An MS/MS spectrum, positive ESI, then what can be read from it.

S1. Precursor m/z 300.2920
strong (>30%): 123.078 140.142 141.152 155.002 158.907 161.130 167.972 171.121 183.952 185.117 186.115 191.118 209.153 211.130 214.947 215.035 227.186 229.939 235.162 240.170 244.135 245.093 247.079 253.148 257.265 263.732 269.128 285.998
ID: Ion formula probably C18H38NO2+. Some main peaks are unassigned, so the spectrum may be mixed. Elutes at 4.4 min.

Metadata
The study covers: Acropora, Porites
Acquired on: maXis
Sample metadata: method: maXis qTOF positive mode; extract: 70% methanol; transect sample: C; setting: Starbuck island; material: coral or algae tissue disc
Data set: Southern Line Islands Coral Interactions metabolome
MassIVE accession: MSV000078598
